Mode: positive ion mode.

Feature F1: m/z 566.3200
(507.2498;999) "C25H41NaO7P+ (C3H9N lost)"
(104.1072;372) "C5H14NO+"
(566.3240;109) "C28H50NNaO7P+ (precursor)"
(146.9824;46) "C2H5NaO4P+"
Call: Probably LPC 20:4, C28H50NO7P, as [M+Na]+. Retention time: 404 s.

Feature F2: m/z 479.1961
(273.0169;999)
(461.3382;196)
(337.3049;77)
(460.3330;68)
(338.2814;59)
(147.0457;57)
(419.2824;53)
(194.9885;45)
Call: Best ion formula, uncertain: C21H37O8P2+. A better scan would help confirm this. Retention time: 405 s.

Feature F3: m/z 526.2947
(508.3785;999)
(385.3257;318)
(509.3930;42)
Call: Best ion formula, uncertain: C30H36N7O2+. A better scan would help confirm this. Retention time: 407 s.

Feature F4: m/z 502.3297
(502.3307;999) "C26H49NO6P+ (precursor)"
(443.2574;196) "C23H40O6P+ (C3H9N lost)"
(163.0160;82) "C5H8O4P+"
(125.0002;49) "C2H6O4P+"
(181.0266;35) "C5H10O5P+"
(444.2608;35)
(184.0740;22) "C5H15NO4P+"
(361.2750;10) "C23H37O3+"
(95.0855;10) "C7H11+"
(263.2378;8) "C18H31O+"
Call: Probably LPC O-18:4, C26H48NO6P, as [M+H]+. Retention time: 412 s.

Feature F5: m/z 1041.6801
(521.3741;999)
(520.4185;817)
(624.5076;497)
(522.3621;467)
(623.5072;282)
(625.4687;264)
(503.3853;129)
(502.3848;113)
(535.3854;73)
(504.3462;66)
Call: Best ion formula, uncertain: C52H101N2O14P2+. What was isolated is the M+2 isotope of that ion. Retention time: 415 s.

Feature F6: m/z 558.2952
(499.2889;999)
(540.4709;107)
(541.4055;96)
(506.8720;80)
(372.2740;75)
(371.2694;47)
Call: Ion formula C26H50KNO7P+; adduct and structure open. This ion alone may not settle the call. Retention time: 416 s.

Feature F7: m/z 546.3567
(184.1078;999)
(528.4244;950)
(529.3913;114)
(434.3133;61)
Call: Best ion formula, uncertain: C28H53NO7P+. A better scan would help confirm this. Much of the strong signal is not assigned to this ion. Retention time: 424 s.

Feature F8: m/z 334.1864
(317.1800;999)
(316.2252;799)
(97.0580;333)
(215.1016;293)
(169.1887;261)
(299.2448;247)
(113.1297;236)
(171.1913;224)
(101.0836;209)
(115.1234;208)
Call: Ion formula C15H28NO7+; adduct and structure open. A better scan would help confirm this. Retention time: 425 s.

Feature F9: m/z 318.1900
(301.1638;999) "C15H25O6+ (NH3 lost)"
(157.0768;348)
(99.0779;199)
(300.3741;168)
(97.0977;130)
(169.1008;95) "C13H13+"
(283.2348;78)
(243.2155;71)
(109.0782;65)
(101.0708;63)
Call: Likely formula C15H24O6 ([M+NH4]+, ion C15H28NO6+). A better scan would help confirm this. Retention time: 428 s.

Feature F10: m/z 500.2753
(457.2338;999) "C21H39NaO7P+ (C2H5N lost)"
(439.2233;132) "C21H37NaO6P+ (C2H7NO lost)"
(337.2747;82) "C21H37O3+"
Call: Tentatively the lipid LPE 18:2 (C23H44NO7P, [M+Na]+). Retention time: 428 s.

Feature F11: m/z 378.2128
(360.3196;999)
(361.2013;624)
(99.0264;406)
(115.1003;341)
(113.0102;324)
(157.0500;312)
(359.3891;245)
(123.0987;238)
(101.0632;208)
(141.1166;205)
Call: Best ion formula, uncertain: C17H32NO8+. A better scan would help confirm this. Retention time: 431 s.

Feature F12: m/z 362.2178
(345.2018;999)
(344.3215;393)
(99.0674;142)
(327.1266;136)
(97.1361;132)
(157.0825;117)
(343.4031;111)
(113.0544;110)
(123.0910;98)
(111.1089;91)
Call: Ion formula C17H32NO7+; adduct and structure open. A better scan would help confirm this. Retention time: 432 s.

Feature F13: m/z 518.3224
(146.9822;999) "C2H5NaO4P+"
(459.2498;971) "C21H41NaO7P+ (C3H9N lost)"
(313.2748;718) "C19H37O3+"
(518.3234;209) "C24H50NNaO7P+ (precursor)"
Call: Tentatively the lipid LPC 16:0 (C24H50NO7P, [M+Na]+). Retention time: 435 s.

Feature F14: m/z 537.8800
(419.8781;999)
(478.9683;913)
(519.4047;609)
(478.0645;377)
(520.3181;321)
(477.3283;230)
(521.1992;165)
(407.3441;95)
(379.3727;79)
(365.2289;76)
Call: Likely inorganic or metal-containing ion. A better scan would help confirm this. Retention time: 444 s.

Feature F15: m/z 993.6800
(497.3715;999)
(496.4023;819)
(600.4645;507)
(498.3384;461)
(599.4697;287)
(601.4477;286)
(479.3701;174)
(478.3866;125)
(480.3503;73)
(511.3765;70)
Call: Best ion formula, uncertain: C48H101N2O14P2+. What was isolated is the M+2 isotope of that ion. Retention time: 455 s.

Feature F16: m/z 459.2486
(459.2496;999) "C21H41NaO7P+ (precursor)"
(146.9822;250) "C2H5NaO4P+"
(313.2746;188) "C19H37O3+"
(415.2232;32)
Call: [M+Na]+ of C21H41O7P; a weak lead is C=COP(=O)(O)OCC(O)COC(=O)CCCCCCCCCCCCCCC or something close to it. Retention time: 458 s.
Ranked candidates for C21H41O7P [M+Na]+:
  0.25 C=COP(=O)(O)OCC(O)COC(=O)CCCCCCCCCCCCCCC
  0.10 CCCCCCCCCCCCCCCC(=O)OCC(O)COP1(=O)OCCO1 (in silico)
  0.65 other

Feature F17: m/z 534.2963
(104.1071;999) "C5H14NO+"
(475.2229;440) "C21H41KO7P+ (C3H9N lost)"
(534.2949;132) "C24H50KNO7P+ (precursor)"
Call: Tentatively the lipid LPC 16:0 (C24H50NO7P, [M+K]+). Retention time: 459 s.

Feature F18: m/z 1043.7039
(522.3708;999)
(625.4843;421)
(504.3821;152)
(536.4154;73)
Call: Best ion formula, uncertain: C52H105N2O14P2+. A better scan would help confirm this. Much of the strong signal is not assigned to this ion. Retention time: 469 s.

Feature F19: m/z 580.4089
(522.4022;999) "C26H57N3O5P+ (C2H2O2 lost)"
(525.1815;68)
(562.5175;60)
Call: Best ion formula, uncertain: C28H59N3O7P+. A better scan would help confirm this. Retention time: 470 s.

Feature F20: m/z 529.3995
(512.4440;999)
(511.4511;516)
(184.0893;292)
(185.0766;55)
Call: Best ion formula, uncertain: C32H53N2O4+. A better scan would help confirm this. Much of the strong signal is not assigned to this ion. Retention time: 471 s.

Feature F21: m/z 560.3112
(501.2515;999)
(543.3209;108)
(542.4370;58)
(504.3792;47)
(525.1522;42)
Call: Ion formula C26H52KNO7P+; adduct and structure open. A better scan would help confirm this. Much of the strong signal is not assigned to this ion. Retention time: 472 s.

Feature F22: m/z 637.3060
(581.2440;999) "C29H43O8P2+ (C4H8 lost)"
(525.1818;391) "C25H35O8P2+"
(393.0874;164) "C15H23O8P2+"
(637.3073;133) "C33H51O8P2+ (precursor)"
(337.0245;73) "C11H15O8P2+"
(469.1190;43) "C21H27O8P2+"
Call: Best ion formula, uncertain: C33H51O8P2+. This ion alone may not settle the call. Retention time: 473 s.

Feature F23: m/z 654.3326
(581.2439;999) "C29H43O8P2+ (C4H11N lost)"
(637.3060;515) "C33H51O8P2+ (NH3 lost)"
(654.3328;328) "C33H54NO8P2+ (precursor)"
(525.1790;292) "C25H35O8P2+"
(598.2705;256) "C29H46NO8P2+ (C4H8 lost)"
(369.1836;245) "C19H30O5P+"
(542.2072;107) "C25H38NO8P2+"
(184.0739;78) "C5H15NO4P+"
(393.0874;68) "C15H23O8P2+"
Call: Best ion formula, uncertain: C33H54NO8P2+. Retention time: 474 s.

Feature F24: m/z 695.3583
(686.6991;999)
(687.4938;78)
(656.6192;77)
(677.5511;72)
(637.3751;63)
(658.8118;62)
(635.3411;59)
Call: Best ion formula, uncertain: C35H57N2O8P2+. This ion alone may not settle the call. Much of the strong signal is not assigned to this ion. Retention time: 476 s.

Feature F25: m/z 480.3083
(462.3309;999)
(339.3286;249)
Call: Best ion formula, uncertain: C23H47NO7P+. A better scan would help confirm this. Much of the strong signal is not assigned to this ion. Retention time: 484 s.

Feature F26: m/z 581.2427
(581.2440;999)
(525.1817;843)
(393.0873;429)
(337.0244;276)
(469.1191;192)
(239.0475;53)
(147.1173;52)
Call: Tentative formulas, best first: C29H43O8P2+ (score 0.19, explains 100%). Neutral losses: C4H8 to 525.1817. Small ions: 147.1173 C11H15+. Retention time: 486 s.

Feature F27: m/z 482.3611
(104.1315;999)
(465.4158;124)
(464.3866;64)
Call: Ion formula C24H53NO6P+; adduct and structure open. A better scan would help confirm this. Retention time: 495 s.

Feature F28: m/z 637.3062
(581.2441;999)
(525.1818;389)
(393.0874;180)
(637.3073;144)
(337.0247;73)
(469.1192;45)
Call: Tentative formulas, best first: C27H50NaO15+ (score 0.32, explains 100%). Neutral losses: C4H8 to 581.2441. Retention time: 498 s.

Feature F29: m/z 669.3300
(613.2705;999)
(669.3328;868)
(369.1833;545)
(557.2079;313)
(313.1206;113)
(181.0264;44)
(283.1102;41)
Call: Tentative formulas, best first: C41H46N2NaO5+ (score 0.39, explains 100%). Retention time: 502 s.

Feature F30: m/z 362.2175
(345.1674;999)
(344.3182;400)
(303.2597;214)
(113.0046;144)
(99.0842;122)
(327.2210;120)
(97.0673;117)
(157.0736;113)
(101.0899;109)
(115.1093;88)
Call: Ion formula C17H32NO7+; adduct and structure open. A better scan would help confirm this. Retention time: 506 s.

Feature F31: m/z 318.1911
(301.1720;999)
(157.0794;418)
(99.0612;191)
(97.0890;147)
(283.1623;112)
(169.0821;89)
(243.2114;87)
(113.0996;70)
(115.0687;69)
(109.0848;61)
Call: Best ion formula, uncertain: C15H28NO6+. A better scan would help confirm this. Much of the strong signal is not assigned to this ion. Retention time: 506 s.

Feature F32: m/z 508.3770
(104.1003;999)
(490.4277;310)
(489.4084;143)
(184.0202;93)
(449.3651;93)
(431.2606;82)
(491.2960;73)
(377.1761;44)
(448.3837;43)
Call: Best ion formula, uncertain: C26H55NO6P+. A better scan would help confirm this. Retention time: 510 s.

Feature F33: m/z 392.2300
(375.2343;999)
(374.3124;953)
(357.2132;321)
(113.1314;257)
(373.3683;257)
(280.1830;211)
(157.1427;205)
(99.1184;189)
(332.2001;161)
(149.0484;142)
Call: Not annotated. Retention time: 511 s.

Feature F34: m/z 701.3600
(401.2097;999) "C20H34O6P+"
(245.0944;207) "C11H18O4P+"
(241.0632;130) "C11H14O4P+"
(701.3600;70) "C35H59O10P2+ (precursor)"
(189.0316;50) "C7H10O4P+"
Call: Best ion formula, uncertain: C35H59O10P2+. Retention time: 514 s.

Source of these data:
Instrument: LTQ Velos ETD
This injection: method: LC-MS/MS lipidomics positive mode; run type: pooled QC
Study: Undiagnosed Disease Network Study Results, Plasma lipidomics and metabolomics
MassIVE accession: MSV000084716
